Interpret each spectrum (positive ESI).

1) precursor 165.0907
107.085 (2, C8H11+), 109.104 (1), 113.051 (1), 119.089 (2), 120.080 (2), 122.070 (2), 123.123 (3), 124.087 (36), 125.069 (5), 137.095 (11, C9H13O+), 138.096 (2), 148.085 (7), 149.080 (6), 165.091 (100, C10H13O2+ precursor)
-> Ion C10H13O2+, likely [M+H]+ of C10H12O2; structure open. It comes off at 924 s.
Chance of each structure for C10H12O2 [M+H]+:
  Duroquinone, CC1=C(C)C(=O)C(C)=C(C)C1=O: 0.40
  something else: 0.60

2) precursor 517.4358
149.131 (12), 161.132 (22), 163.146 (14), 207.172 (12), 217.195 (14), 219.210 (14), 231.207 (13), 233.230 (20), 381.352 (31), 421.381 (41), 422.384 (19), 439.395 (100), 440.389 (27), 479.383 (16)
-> Candidate ion formulas, none certain: C32H57N2O3+, score 0.47. It comes off at 924 s.

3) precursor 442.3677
109.102 (5, C8H13+), 135.116 (3), 137.132 (8, C10H17+), 149.132 (7, C11H17+), 163.149 (3), 165.055 (5), 165.090 (100, C10H13O2+), 166.094 (15), 177.052 (14), 191.176 (3), 195.063 (6), 205.119 (13), 205.193 (6, C15H25+), 425.340 (10, C29H45O2+)
-> [M+NH4]+ of C29H44O2; a weak lead is alpha-Tocotrienol, CC(C)=CCCC(C)=CCCC(C)=CCCC1(C)CCc2c(C)c(O)c(C)c(C)c2O1 or something close to it. Class: Prenol lipids. It comes off at 925 s.
Chance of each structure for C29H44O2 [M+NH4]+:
  alpha-Tocotrienol, CC(C)=CCCC(C)=CCCC(C)=CCCC1(C)CCc2c(C)c(O)c(C)c(C)c2O1: 0.36
  COc1cc2c(c(C)c1C)OC(C)(CCC=C(C)CCC=C(C)CCC=C(C)C)CC2: 0.03
  something else: 0.61

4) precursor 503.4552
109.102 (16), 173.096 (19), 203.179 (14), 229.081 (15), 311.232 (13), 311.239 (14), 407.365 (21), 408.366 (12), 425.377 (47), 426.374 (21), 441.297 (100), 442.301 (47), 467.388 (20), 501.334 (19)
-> Best ion formula, uncertain: C32H59N2O2+. This ion alone may not settle the call. Some main peaks are unassigned, so the spectrum may be mixed. It comes off at 926 s.

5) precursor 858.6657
381.333 (2), 660.596 (18, C42H78NO4+), 661.596 (10), 662.602 (2), 678.602 (100, C42H80NO5+), 678.706 (3), 679.607 (45), 680.609 (9), 696.615 (7, C42H82NO6+), 697.619 (3), 840.654 (9, C48H90NO10+), 841.657 (5)
-> Likely the lipid HexCer 42:2;O5 (C48H91NO11, [M+H]+). It comes off at 930 s.

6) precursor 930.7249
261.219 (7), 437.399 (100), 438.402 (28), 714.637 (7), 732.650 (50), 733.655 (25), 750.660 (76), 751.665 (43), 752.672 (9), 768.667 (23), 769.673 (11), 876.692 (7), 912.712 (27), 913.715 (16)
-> Precursor loses H2O to 912.712, C6H10O5 to 768.667, C6H12O6 to 750.660. It comes off at 933 s.

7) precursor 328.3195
95.089 (14), 97.066 (20, C6H9O+), 121.102 (26, C9H13+), 123.117 (20, C9H15+), 125.096 (15, C8H13O+), 135.116 (32, C10H15+), 149.131 (40, C11H17+), 163.146 (37, C12H19+), 165.170 (12), 247.240 (93, C18H31+), 265.249 (100), 266.256 (18), 311.293 (69, C20H39O2+), 312.293 (13)
-> Ion formula C20H42NO2+; adduct and structure open. Class: Fatty Acyls. A better scan would help confirm this. It comes off at 934 s.

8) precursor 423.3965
95.086 (18, C7H11+), 109.102 (28, C8H13+), 123.118 (18, C9H15+), 135.119 (19), 149.133 (37, C11H17+), 163.146 (18), 165.089 (16), 177.162 (19, C13H21+), 191.178 (19, C14H23+), 203.179 (24, C15H23+), 205.194 (34, C15H25+), 217.195 (14, C16H25+), 299.269 (14, C22H35+), 423.396 (100, C31H51+ precursor)
-> Best ion formula, uncertain: C31H51+. A better scan would help confirm this. It comes off at 943 s.

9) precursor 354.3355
81.073 (32), 83.087 (54), 95.087 (100, C7H11+), 97.103 (73, C7H13+), 109.101 (53, C8H13+), 111.118 (40, C8H15+), 123.117 (71, C9H15+), 125.130 (26), 137.130 (22), 151.149 (15, C11H19+), 165.160 (20), 193.187 (18), 277.288 (35, C20H37+), 338.342 (34)
-> Ion C22H44NO2+, likely [M+NH4]+ of C22H40O2; structure open. It comes off at 946 s.

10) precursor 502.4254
95.085 (39, C7H11+), 109.102 (26, C8H13+), 123.117 (29, C9H15+), 137.132 (75, C10H17+), 149.132 (28, C11H17+), 151.147 (29, C11H19+), 163.148 (33, C12H19+), 175.148 (37, C13H19+), 191.139 (34), 193.158 (33, C13H21O+), 425.376 (100, C30H49O+), 426.380 (28), 441.295 (43), 485.393 (41, C32H53O3+)
-> Ion C32H56NO3+, likely [M+NH4]+ of C32H52O3; structure open. A better scan would help confirm this. It comes off at 950 s.

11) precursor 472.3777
109.102 (4), 135.118 (4), 165.090 (28, C10H13O2+), 175.074 (5, C11H11O2+), 189.090 (4, C12H13O2+), 203.177 (4), 205.121 (9, C13H17O2+), 217.121 (16, C14H17O2+), 219.136 (4, C14H19O2+), 231.135 (3), 287.201 (4), 423.325 (100, C29H43O2+), 424.329 (35), 425.331 (5)
-> [M+NH4]+ of C30H46O3; a weak lead is COCc1c(O)c(C)c(C)c2c1CCC(C)(CCC=C(C)CCC=C(C)CCC=C(C)C)O2 or something close to it. It comes off at 951 s.
Chance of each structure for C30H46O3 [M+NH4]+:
  COCc1c(O)c(C)c(C)c2c1CCC(C)(CCC=C(C)CCC=C(C)CCC=C(C)C)O2: 0.12
  something else: 0.88

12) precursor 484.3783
123.116 (5, C9H15+), 137.132 (10, C10H17+), 165.089 (6, C10H13O2+), 191.179 (7, C14H23+), 205.195 (8, C15H25+), 207.101 (100, C12H15O3+), 208.104 (15), 221.116 (6, C13H17O3+), 247.131 (17, C15H19O3+), 248.136 (5), 275.164 (7, C17H23O3+), 467.350 (16, C31H47O3+), 468.353 (6), 484.377 (16, C31H50NO3+ precursor)
-> [M+NH4]+ of C31H46O3; a weak lead is CC(=O)Oc1c(C)c(C)c2c(c1C)CCC(C)(CCC=C(C)CCC=C(C)CCC=C(C)C)O2 or something close to it. Class: Prenol lipids. It comes off at 983 s.
Chance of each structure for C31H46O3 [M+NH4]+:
  CC(=O)Oc1c(C)c(C)c2c(c1C)CCC(C)(CCC=C(C)CCC=C(C)CCC=C(C)C)O2: 0.48
  CC(=O)Oc1c(C)c(C)c(O)c(CC=C(C)CCC=C(C)CCC=C(C)CCC=C(C)C)c1C: 0.05
  CC(C)=CCCC(C)=CCCC(C)=CCCC1(C)CCc2cc(OC(=O)C(C)C)cc(C)c2O1: 0.03
  something else: 0.44

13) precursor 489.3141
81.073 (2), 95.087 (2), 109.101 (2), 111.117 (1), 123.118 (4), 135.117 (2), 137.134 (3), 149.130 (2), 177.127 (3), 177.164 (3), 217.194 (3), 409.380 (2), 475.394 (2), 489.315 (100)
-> Fragments with one fitting formula: 137.134 C10H17+, 123.118 C9H15+, 111.117 C8H15+, 95.087 C7H11+. It comes off at 993 s.

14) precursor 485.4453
81.072 (45), 95.086 (30, C7H11+), 109.101 (65, C8H13+), 123.116 (33, C9H15+), 135.117 (37, C10H15+), 137.133 (42, C10H17+), 149.132 (57, C11H17+), 163.149 (38, C12H19+), 177.128 (100, C12H17O+), 177.164 (39, C13H21+), 217.195 (39, C16H25+), 235.206 (36, C16H27O+), 423.326 (59), 424.325 (33)
-> Best ion formula, uncertain: C32H57N2O+. This ion alone may not settle the call. It comes off at 994 s.

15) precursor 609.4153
81.071 (3), 107.050 (3), 109.100 (2), 133.064 (12, C9H9O+), 133.085 (2), 145.027 (10, C9H5O2+), 147.116 (6, C11H15+), 175.111 (17, C12H15O+), 177.054 (100, C10H9O3+), 178.057 (10), 191.178 (3), 203.177 (3), 423.391 (3)
-> Best ion formula, uncertain: C38H57O6+. It comes off at 999 s.

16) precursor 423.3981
81.073 (36), 109.101 (52, C8H13+), 123.117 (26, C9H15+), 135.117 (28, C10H15+), 149.131 (43, C11H17+), 163.147 (32, C12H19+), 191.179 (36, C14H23+), 203.178 (30, C15H23+), 217.192 (31), 219.210 (25, C16H27+), 231.212 (23, C17H27+), 299.268 (25), 409.386 (34, C30H49+), 423.395 (100, C31H51+ precursor)
-> Best ion formula, uncertain: C31H51+. A better scan would help confirm this. It comes off at 999 s.

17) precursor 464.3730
145.026 (2), 177.054 (67, C10H9O3+), 178.057 (8), 195.064 (100, C10H11O4+), 196.068 (12), 447.346 (50, C28H47O4+), 448.349 (16), 449.354 (3)
-> [M+NH4]+ of C28H46O4; a weak lead is octadecyl (E)-3-(4-hydroxy-3-methoxyphenyl)prop-2-enoate, CCCCCCCCCCCCCCCCCCOC(=O)C=Cc1ccc(O)c(OC)c1 or something close to it. Class: Cinnamic acids and derivatives. It comes off at 1001 s.
Chance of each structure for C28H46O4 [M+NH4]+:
  octadecyl (E)-3-(4-hydroxy-3-methoxyphenyl)prop-2-enoate, CCCCCCCCCCCCCCCCCCOC(=O)C=Cc1ccc(O)c(OC)c1: 0.23
  COc1cc(C=CC(=O)OCCCCCCCCCCCCCCCC(C)C)ccc1O: 0.08
  something else: 0.69

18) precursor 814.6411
262.247 (2), 280.263 (4, C18H34NO+), 396.347 (4), 634.578 (13, C40H76NO4+), 635.581 (5), 652.588 (100, C40H78NO5+), 653.592 (38), 654.596 (5)
-> A weak lead: HexCer 40:2;O4, C46H87NO10, [M+H]+. It comes off at 1001 s.

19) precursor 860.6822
278.250 (3), 662.609 (17, C42H80NO4+), 663.616 (7), 680.619 (100, C42H82NO5+), 680.702 (3), 681.622 (42), 682.623 (9), 842.671 (9, C48H92NO10+), 843.682 (3)
-> A weak lead: HexCer 42:1;O5, C48H93NO11, [M+H]+. It comes off at 1003 s.

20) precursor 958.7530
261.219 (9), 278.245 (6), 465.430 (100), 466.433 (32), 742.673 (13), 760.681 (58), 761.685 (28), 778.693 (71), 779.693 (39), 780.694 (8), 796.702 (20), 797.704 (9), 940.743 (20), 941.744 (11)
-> Precursor loses H2O to 940.743, C6H10O5 to 796.702, C6H12O6 to 778.693. It comes off at 1004 s.

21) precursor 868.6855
117.093 (6), 175.134 (7, C9H19O3+), 233.175 (4, C12H25O4+), 261.220 (2), 279.234 (2), 688.623 (18, C44H82NO4+), 689.628 (10), 706.635 (100, C44H84NO5+), 707.639 (46), 708.645 (9), 868.687 (10, C50H94NO10+ precursor)
-> Best ion formula, uncertain: C50H94NO10+. This ion alone may not settle the call. It comes off at 1004 s.

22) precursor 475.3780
91.055 (3), 105.070 (6, C8H9+), 107.048 (8, C7H7O+), 109.063 (3), 119.051 (3), 119.086 (4, C9H11+), 133.065 (29, C9H9O+), 134.069 (4), 147.117 (24, C11H15+), 175.110 (100), 176.115 (21), 177.124 (6, C10H18NaO+), 193.120 (4), 293.282 (2)
-> Ion C28H52NaO4+, likely [M+Na]+ of C28H52O4; structure open. This ion alone may not settle the call. It comes off at 1004 s.

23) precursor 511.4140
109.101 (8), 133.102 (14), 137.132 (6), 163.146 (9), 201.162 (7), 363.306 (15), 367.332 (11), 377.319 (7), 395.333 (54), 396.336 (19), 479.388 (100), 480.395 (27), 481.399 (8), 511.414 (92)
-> Precursor loses CH4O to 479.388. Candidate ion formulas, none certain: C34H55O3+, score 0.53. The first would be C34H54O3 as [M+H]+. Under C34H55O3+: fragments: 479.388 C33H51O2+, 395.333 C28H43O+, 377.319 C28H41+, 367.332 C27H43+, 363.306 C27H39+, 201.162 C15H21+, 163.146 C12H19+, 137.132 C10H17+, 133.102 C10H13+, 109.101 C8H13+. It comes off at 1005 s.

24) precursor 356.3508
97.103 (24), 111.118 (16, C8H15+), 121.101 (19, C9H13+), 125.095 (19, C8H13O+), 135.116 (24, C10H15+), 139.113 (16, C9H15O+), 153.127 (25, C10H17O+), 167.140 (16), 247.240 (59), 265.253 (100), 283.261 (35, C18H35O2+), 338.340 (16, C22H44NO+), 339.326 (72, C22H43O2+), 340.325 (17)
-> Ion formula C22H46NO2+; adduct and structure open. Class: Fatty Acyls. It comes off at 1009 s.

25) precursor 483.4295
95.088 (56), 109.100 (29, C8H13+), 123.116 (40, C9H15+), 136.120 (33), 175.148 (36, C13H19+), 189.163 (30, C14H21+), 203.178 (29, C15H23+), 217.195 (46, C16H25+), 257.222 (32), 407.363 (69, C30H47+), 425.376 (100, C30H49O+), 449.429 (31), 465.410 (29), 481.401 (49)
-> Best ion formula, uncertain: C32H55N2O+. This ion alone may not settle the call. It comes off at 1010 s.

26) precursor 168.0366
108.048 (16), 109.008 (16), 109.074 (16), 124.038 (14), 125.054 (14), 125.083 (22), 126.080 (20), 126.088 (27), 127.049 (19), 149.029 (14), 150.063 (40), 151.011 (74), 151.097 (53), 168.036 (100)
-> Precursor loses NH3 to 151.011. It comes off at 1010 s.

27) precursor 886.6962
688.622 (16, C44H82NO4+), 689.630 (8, C41H85O7+), 706.634 (100, C44H84NO5+), 707.638 (47), 708.636 (11), 868.685 (11, C50H94NO10+), 869.693 (6)
-> Likely the lipid HexCer 44:2;O5 (C50H95NO11, [M+H]+). It comes off at 1012 s.

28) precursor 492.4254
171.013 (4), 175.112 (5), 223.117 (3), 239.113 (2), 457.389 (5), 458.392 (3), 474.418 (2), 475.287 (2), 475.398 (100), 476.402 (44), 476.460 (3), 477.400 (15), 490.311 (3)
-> Precursor loses NH3 to 475.398. Candidate ion formulas, none certain: C27H58NO6+, score 0.86. Under C27H58NO6+: peaks explained: 475.398 C27H55O6+, 457.389 C27H53O5+, 175.112 C12H15O+. It comes off at 1016 s.

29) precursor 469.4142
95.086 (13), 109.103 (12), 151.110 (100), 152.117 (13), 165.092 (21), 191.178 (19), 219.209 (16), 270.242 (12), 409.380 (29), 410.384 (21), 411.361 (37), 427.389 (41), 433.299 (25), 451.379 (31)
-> Fragments with one fitting formula: 109.103 C8H13+, 95.086 C7H11+. Candidate ion formulas, none certain: C31H53N2O+, score 0.44. It comes off at 1016 s.

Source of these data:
Instrument: Maxis II q-TOF
Preparation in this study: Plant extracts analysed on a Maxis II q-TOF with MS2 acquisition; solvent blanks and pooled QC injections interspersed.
Run type: pooled QC
Data set: Various plant parts
MassIVE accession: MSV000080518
